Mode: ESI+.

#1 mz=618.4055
85.0653|25 = C5H9O+
87.0446|50 = C4H7O2+
89.0602|29 = C4H9O2+
103.0757|100 = C5H11O2+
104.0790|6
117.0911|12 = C6H13O2+
129.0910|30 = C7H13O2+
130.0944|3
131.0703|2
133.0859|18
147.1014|33 = C7H15O3+
148.1046|3
161.1174|2
173.1171|15 = C9H17O3+
177.1120|5 = C8H17O4+
251.1023|3
618.4052|14 = C28H60NO13+ precursor
Best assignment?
Tentatively C=CCOCCOCCOCCOCCOCCOCCOCCOCCOCCOCCOCCOCCOC (C28H56O13, [M+NH4]+). Class: Organooxygen compounds. Estimated probability 0.58. Retention time: 3.6 min.
Candidates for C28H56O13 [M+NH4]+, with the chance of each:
  C=CCOCCOCCOCCOCCOCCOCCOCCOCCOCCOCCOCCOCCOC: 58%
  COCCOCCOCCOCCOCCOCCOCCOCCOCCOCCOCCOC1CCCCO1: 5%
  C=COCCCOCCOCCOCCOCCOCCOCCOCCOCCOCCOCCOCCOC: 3%
  other: 34%

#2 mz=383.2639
87.0447|3
87.0810|24 = C5H11O+
89.0602|82 = C4H9O2+
90.0636|4
103.0757|100 = C5H11O2+
104.0791|6
117.0912|7 = C6H13O2+
131.1067|27 = C7H15O2+
132.1101|2
133.0859|15
147.1015|20 = C7H15O3+
149.0710|2
175.1329|5 = C9H19O3+
177.1122|4
193.0971|2
219.0764|6
229.0727|7
Which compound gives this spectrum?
Tentatively CCCOCCOCCOCCOCCOCCOCCOCCOC (C18H38O8, [M+H]+). Class: Organooxygen compounds. Estimated probability 0.52. Retention time: 3.5 min.
Candidates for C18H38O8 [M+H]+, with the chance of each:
  CCCOCCOCCOCCOCCOCCOCCOCCOC: 52%
  COCCOCCOCCOCCOCCOCCOCCOC(C)C: 13%
  other: 35%

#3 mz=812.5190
87.0446|5 = C4H7O2+
89.0602|15 = C4H9O2+
103.0757|100 = C5H11O2+
104.0803|5
117.0913|7 = C6H13O2+
133.0876|11
147.1015|32 = C7H15O3+
148.1068|3
177.1145|3
812.5241|6 = C36H78NO18+ precursor
Annotation?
Tentatively COCCOCCOCCOCCOCCOCCOCCOCCOCCOCCOCCOCCOCCOCCOCCOCCOCCOC (C36H74O18, [M+NH4]+). Class: Organooxygen compounds. Estimated probability 0.58. Retention time: 3.5 min.
Candidates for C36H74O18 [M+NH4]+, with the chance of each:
  COCCOCCOCCOCCOCCOCCOCCOCCOCCOCCOCCOCCOCCOCCOCCOCCOCCOC: 58%
  COCCOCCOCCOCCOCCOCC(COCCOCCOCCOCCOCCOC)OCCOCCOCCOCCOCCOC: 5%
  other: 37%

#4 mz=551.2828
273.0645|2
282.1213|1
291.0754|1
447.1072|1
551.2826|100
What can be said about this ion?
The ion is C24H48KO11+. Another ion of the same compound would help confirm this. Retention time: 3.5 min.

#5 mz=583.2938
83.0496|5 = C5H7O+
89.0602|14 = C4H9O2+
111.0443|17 = C6H7O2+
127.0754|4 = C7H11O2+
129.0547|6 = C6H9O3+
133.0859|8
155.0702|100
156.0737|10
173.0808|67
174.0842|7
217.1070|35
218.1106|4
239.1485|5 = C10H23O6+
261.1330|19 = C12H21O6+
345.1542|5 = C16H25O8+
349.1854|8 = C16H29O8+
389.1802|22 = C18H29O9+
390.1839|4
Identity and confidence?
Ion formula probably C26H47O14+. Estimated probability 0.60. Retention time: 3.6 min.
Candidates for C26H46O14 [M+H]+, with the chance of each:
  O=C(O)CCCCC(=O)OCCOCCOCCOCCOCCOCCOCCOC(=O)CCCCC(=O)O: 38%
  other: 62%

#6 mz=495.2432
83.0497|6 = C5H7O+
89.0602|6 = C4H9O2+
101.0601|4 = C5H9O2+
111.0443|22 = C6H7O2+
127.0754|4 = C7H11O2+
129.0547|5 = C6H9O3+
151.0964|4 = C6H15O4+
155.0701|100
156.0736|10
173.0808|70
174.0841|7
217.1069|36
218.1102|4
261.1330|59 = C12H21O6+
262.1364|10
389.1802|14 = C18H29O9+
390.1837|4
477.2325|8 = C22H37O11+ loss of H2O
What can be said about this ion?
Ion formula probably C22H39O12+. Another ion of the same compound would help confirm this. Estimated probability 0.74. Retention time: 3.4 min.

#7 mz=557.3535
85.0653|26 = C5H9O+
87.0446|57 = C4H7O2+
88.0478|2
89.0602|30 = C4H9O2+
103.0757|100 = C5H11O2+
104.0790|5
117.0912|10 = C6H13O2+
129.0910|21 = C7H13O2+
133.0860|14
147.1015|20 = C7H15O3+
155.0701|3
173.0812|2
173.1171|6 = C9H17O3+
177.1120|2
217.1069|2
What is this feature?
Tentatively C=CCOCCOCCOCCOCCOCCOCCOCCOCCOCCOCCOCCOC (C26H52O12, [M+H]+). Class: Organooxygen compounds. Estimated probability 0.61. Retention time: 3.6 min.
Candidates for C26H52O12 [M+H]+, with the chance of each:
  C=CCOCCOCCOCCOCCOCCOCCOCCOCCOCCOCCOCCOC: 61%
  COCCOCCOCCOCCOCCOCCOCCOCCOCCOCCOC1CCCCO1: 6%
  C=COCCCOCCOCCOCCOCCOCCOCCOCCOCCOCCOCCOC: 3%
  other: 30%

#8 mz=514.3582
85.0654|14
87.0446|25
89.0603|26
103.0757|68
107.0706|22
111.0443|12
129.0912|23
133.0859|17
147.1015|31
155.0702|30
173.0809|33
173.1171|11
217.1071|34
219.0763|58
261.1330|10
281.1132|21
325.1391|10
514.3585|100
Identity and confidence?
Fragments with one fitting formula: 107.0706 C4H11O3+, 89.0603 C4H9O2+, 87.0446 C4H7O2+. Possible markers: 89.0603 (polyethylene glycol unit). Retention time: 3.4 min.

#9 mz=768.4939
87.0445|3
89.0602|10 = C4H9O2+
103.0757|100 = C5H11O2+
104.0790|6
117.0912|6 = C6H13O2+
133.0860|7
147.1015|32 = C7H15O3+
148.1048|2
768.4940|7 = C34H74NO17+ precursor
Which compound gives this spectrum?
Tentatively COCCOCCOCCOCCOCCOCCOCCOCCOCCOCCOCCOCCOCCOCCOCCOCCOC (C34H70O17, [M+NH4]+). Class: Organooxygen compounds. Estimated probability 0.64. Retention time: 3.4 min.
Candidates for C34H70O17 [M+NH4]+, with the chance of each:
  COCCOCCOCCOCCOCCOCCOCCOCCOCCOCCOCCOCCOCCOCCOCCOCCOC: 64%
  other: 36%

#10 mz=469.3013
85.0653|23 = C5H9O+
87.0446|45 = C4H7O2+
89.0602|27 = C4H9O2+
103.0757|100 = C5H11O2+
104.0791|6
111.0444|5 = C6H7O2+
117.0912|7 = C6H13O2+
129.0910|20 = C7H13O2+
133.0859|12
147.1015|22 = C7H15O3+
155.0702|15
156.0738|4
173.0808|16
173.1171|5 = C9H17O3+
174.0867|5
217.1069|16
218.1105|7
434.2099|5
Which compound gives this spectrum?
Ion C22H45O10+, likely [M+H]+ of C22H44O10; structure open. Class: Organooxygen compounds. Estimated probability 0.90. Retention time: 3.5 min.
Candidates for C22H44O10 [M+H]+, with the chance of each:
  C=CCOCCOCCOCCOCCOCCOCCOCCOCCOCCOC: 30%
  COCCOCCOCCOCCOCCOCCOCCOCCOC1CCCCO1: 11%
  other: 59%

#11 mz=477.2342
83.0497|8 = C5H7O+
101.0601|3
111.0443|15 = C6H7O2+
127.0754|5 = C7H11O2+
129.0546|5 = C6H9O3+
137.0596|3
155.0701|100
156.0735|9
173.0807|27
174.0840|3
217.1068|18
218.1102|3
254.1273|3
261.1328|5 = C12H21O6+
345.1542|3
389.1801|8 = C18H29O9+ loss of C4H8O2
433.2066|4
477.2289|7 = C22H37O11+ precursor
Annotation?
Ion C22H37O11+, likely [M+H]+ of C22H36O11; structure open. Estimated probability 0.79. Retention time: 3.4 min.
Candidates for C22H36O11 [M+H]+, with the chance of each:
  O=C1CCCCC(=O)OCCOCCOC(=O)CCCCC(=O)OCCOCCOCCO1 (in silico): 20%
  other: 80%

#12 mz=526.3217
89.0602|25 = C4H9O2+
99.0444|18 = C5H7O2+
103.0757|5 = C5H11O2+
111.0443|15 = C6H7O2+
133.0861|12
137.0596|6 = C8H9O2+
155.0702|79
156.0736|9
173.0808|54
174.0842|6
217.1070|29
261.1330|36 = C12H21O6+
305.1595|17 = C14H25O7+
349.1847|7 = C16H29O8+
393.2118|6 = C18H33O9+
481.2640|24 = C22H41O11+ loss of C2H7N
482.2663|6
526.3220|100 = C24H48NO11+ precursor
Annotation?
Ion formula probably C24H48NO11+. Estimated probability 0.53. Retention time: 3.4 min.

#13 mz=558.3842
85.0654|22 = C5H9O+
87.0446|44 = C4H7O2+
89.0602|29 = C4H9O2+
103.0757|100 = C5H11O2+
104.0790|7
117.0912|10 = C6H13O2+
129.0911|30 = C7H13O2+
133.0859|19
147.1015|35 = C7H15O3+
155.0702|14
156.0735|5
173.0810|7
173.1173|14 = C9H17O3+
217.1072|10
218.1103|6
289.1117|12 = C9H21O10+
435.2129|6
558.3845|89 = C26H56NO11+ precursor
What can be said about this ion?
Ion C26H56NO11+, likely [M+NH4]+ of C26H52O11; structure open. A better scan would help confirm this. Estimated probability 0.80. Retention time: 3.5 min.
Candidates, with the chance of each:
  COCCOCCOCCOCCOCCOCCOCCOCCOCCCCC(=O)OC(C)(C)C as [M+NH4]+ (in silico): 6%
  CCCNCCOCCOCCOCCOCCOCCOCCOCCOCCOCCOCCOC as [M+H]+: 5%
  other: 89%

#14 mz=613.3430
83.0496|8 = C5H7O+
87.0445|6 = C4H7O2+
89.0602|43 = C4H9O2+
101.0601|4 = C5H9O2+
111.0443|20 = C6H7O2+
127.0755|5 = C7H11O2+
129.0547|5 = C6H9O3+
133.0859|22
137.0596|9 = C8H9O2+
155.0701|100
156.0736|9
173.0807|58
174.0841|6
199.0964|7 = C10H15O4+
217.1068|28
261.1330|31 = C12H21O6+
262.1367|4
305.1592|9 = C14H25O7+
What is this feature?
Ion formula probably C28H53O14+. Estimated probability 0.90. Retention time: 3.6 min.

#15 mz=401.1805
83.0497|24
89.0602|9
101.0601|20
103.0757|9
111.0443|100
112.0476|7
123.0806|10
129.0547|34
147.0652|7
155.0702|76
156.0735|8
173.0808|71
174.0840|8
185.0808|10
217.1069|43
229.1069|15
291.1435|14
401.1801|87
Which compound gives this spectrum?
Probably not a sample metabolite as such: magnesium adduct ion, MgC13H33N2O8S+. Estimated probability 0.63. Retention time: 3.5 min.

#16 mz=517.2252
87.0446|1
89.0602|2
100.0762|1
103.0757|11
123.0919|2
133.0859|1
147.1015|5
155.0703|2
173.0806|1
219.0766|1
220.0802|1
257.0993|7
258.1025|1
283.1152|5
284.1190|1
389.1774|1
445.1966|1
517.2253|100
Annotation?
Fragments with one fitting formula: 123.0919 C7H11N2+, 89.0602 C4H9O2+, 87.0446 C4H7O2+. Possible markers: 89.0602 (polyethylene glycol unit). Retention time: 3.4 min.

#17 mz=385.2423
87.0446|5 = C4H7O2+
89.0602|86 = C4H9O2+
90.0636|5
103.0757|100 = C5H11O2+
104.0790|7
107.0705|2
117.0912|2
133.0860|44
134.0893|3
147.1015|22 = C7H15O3+
148.1048|3
149.0709|3
155.0698|2
177.1121|8 = C8H17O4+
203.0227|3
219.0759|3
275.0795|5
What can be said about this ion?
Tentatively COCCOCCOCCOCCOCCOCCOCCOCCO (C17H36O9, [M+H]+). Class: Organooxygen compounds. Estimated probability 0.53. Retention time: 3.7 min.
Candidates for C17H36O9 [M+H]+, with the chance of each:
  COCCOCCOCCOCCOCCOCCOCCOCCO: 53%
  other: 47%

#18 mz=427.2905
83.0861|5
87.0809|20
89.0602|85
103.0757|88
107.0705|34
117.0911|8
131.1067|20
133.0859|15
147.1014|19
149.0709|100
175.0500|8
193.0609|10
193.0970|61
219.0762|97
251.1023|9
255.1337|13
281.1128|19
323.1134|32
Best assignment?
Ion formula probably C20H43O9+. Some main peaks are unassigned, so the spectrum may be mixed. Retention time: 3.6 min.

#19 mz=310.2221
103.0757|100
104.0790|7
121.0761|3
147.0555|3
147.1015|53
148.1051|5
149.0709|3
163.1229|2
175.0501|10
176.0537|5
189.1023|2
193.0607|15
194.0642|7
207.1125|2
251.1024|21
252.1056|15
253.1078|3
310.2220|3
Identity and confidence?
Formula candidates: C14H32NO6+ 0.09. Retention time: 3.5 min.

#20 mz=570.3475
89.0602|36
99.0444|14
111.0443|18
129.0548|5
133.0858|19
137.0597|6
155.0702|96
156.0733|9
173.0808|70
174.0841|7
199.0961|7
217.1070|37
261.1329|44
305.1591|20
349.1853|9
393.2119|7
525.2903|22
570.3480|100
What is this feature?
Formula candidates: C26H52NO12+ 0.55; C30H52NO7S+ 0.13. Under C26H52NO12+: fragment formulas: 525.2903 C24H45O12+, 393.2119 C18H33O9+, 349.1853 C16H29O8+, 305.1591 C14H25O7+, 261.1329 C12H21O6+, 199.0961 C10H15O4+, 137.0597 C8H9O2+, 129.0548 C6H9O3+, 111.0443 C6H7O2+, 99.0444 C5H7O2+, 89.0602 C4H9O2+. Neutral losses: C2H7N to 525.2903. Retention time: 3.5 min.

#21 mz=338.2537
85.0659|3
86.0975|4
87.0445|8 = C4H7O2+
89.0602|23 = C4H9O2+
101.0607|4
103.0757|100 = C5H11O2+
104.0793|8
129.0910|49 = C7H13O2+
131.1082|5 = C7H15O2+
133.0859|10
147.1015|68 = C7H15O3+
148.1066|5
149.0711|17
173.0830|4
193.0988|18
207.1406|4
217.1102|6
338.2549|57 = C16H36NO6+ precursor
Annotation?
Ion formula probably C16H36NO6+. Estimated probability 0.57. Retention time: 3.5 min.

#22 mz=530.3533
85.0653|23 = C5H9O+
87.0446|43 = C4H7O2+
89.0602|27 = C4H9O2+
103.0757|100 = C5H11O2+
104.0790|6
117.0913|10 = C6H13O2+
129.0911|32 = C7H13O2+
130.0944|2
133.0859|17
147.1015|35 = C7H15O3+
148.1050|3
173.1171|14 = C9H17O3+
177.1122|5 = C8H17O4+
530.3533|16 = C24H52NO11+ precursor
What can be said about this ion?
Tentatively C=CCOCCOCCOCCOCCOCCOCCOCCOCCOCCOCCOC (C24H48O11, [M+NH4]+). Class: Organooxygen compounds. Estimated probability 0.53. Retention time: 3.6 min.
Candidates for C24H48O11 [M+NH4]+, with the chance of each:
  C=CCOCCOCCOCCOCCOCCOCCOCCOCCOCCOCCOC: 53%
  C=COCCCOCCOCCOCCOCCOCCOCCOCCOCCOCCOC: 3%
  other: 44%

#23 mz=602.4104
85.0653|16 = C5H9O+
87.0445|32 = C4H7O2+
89.0602|25 = C4H9O2+
103.0757|79 = C5H11O2+
104.0802|4
107.0705|5 = C4H11O3+
117.0912|9 = C6H13O2+
129.0910|25 = C7H13O2+
133.0859|19
147.1014|32 = C7H15O3+
155.0702|13
173.0810|8
173.1171|15 = C9H17O3+
177.1118|4 = C8H17O4+
217.1069|12
219.0763|12
281.1128|4
602.4105|100 = C28H60NO12+ precursor
Best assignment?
Ion formula probably C28H60NO12+. Estimated probability 0.60. Retention time: 3.6 min.
Candidates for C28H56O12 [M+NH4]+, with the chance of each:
  C=CCOCCOCCOCCOCCOCCOCCOCCOCCOCCOCCOCCOC(C)C: 11%
  other: 89%

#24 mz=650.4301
87.0445|2
89.0601|4
103.0757|100 = C5H11O2+
104.0790|6
117.0911|2
147.1015|45 = C7H15O3+
148.1048|4
191.1276|3
Annotation?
Ion C29H64NO14+, likely [M+NH4]+ of C29H60O14; structure open. Class: Organooxygen compounds. Estimated probability 0.84. Retention time: 3.6 min.
Candidates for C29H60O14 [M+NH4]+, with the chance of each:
  CCOCCOCCOCCOCCOCCOCCOCCOCCOCCOCCOCCOCCOCCOC: 23%
  other: 77%

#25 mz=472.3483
87.0445|6 = C4H7O2+
87.0809|4
89.0602|36 = C4H9O2+
103.0757|100 = C5H11O2+
104.0790|4
117.0912|6 = C6H13O2+
123.0918|5
131.1067|9 = C7H15O2+
133.0859|17
147.1015|31 = C7H15O3+
149.0710|8
166.0977|3
167.0818|3
175.1328|4 = C9H19O3+
177.1120|5 = C8H17O4+
289.0363|6
345.1521|3
472.3479|28 = C22H50NO9+ precursor
What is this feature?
Ion C22H50NO9+, likely [M+NH4]+ of C22H46O9; structure open. Class: Organooxygen compounds. Estimated probability 0.88. Retention time: 3.5 min.
Candidates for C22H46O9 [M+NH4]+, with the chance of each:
  CC(C)OCCOCCOCCOCCOCCOCCOCCOCCOC(C)C: 9%
  CCC(C)COCCOCCOCCOCCOCCOCCOCCOCCOC: 9%
  CCCCCOCCOCCOCCOCCOCCOCCOCCOCCOC: 7%
  other: 75%

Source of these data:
Sample origin: Homo sapiens
Mass spectrometer: Q Exactive
Study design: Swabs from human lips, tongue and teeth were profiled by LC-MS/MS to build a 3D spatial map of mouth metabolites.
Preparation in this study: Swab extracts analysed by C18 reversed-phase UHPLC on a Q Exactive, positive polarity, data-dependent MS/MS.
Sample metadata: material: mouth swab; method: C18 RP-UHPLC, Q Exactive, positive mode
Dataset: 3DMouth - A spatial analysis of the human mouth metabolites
Keywords: Human, Swab, Mouth, Teeth
Accession: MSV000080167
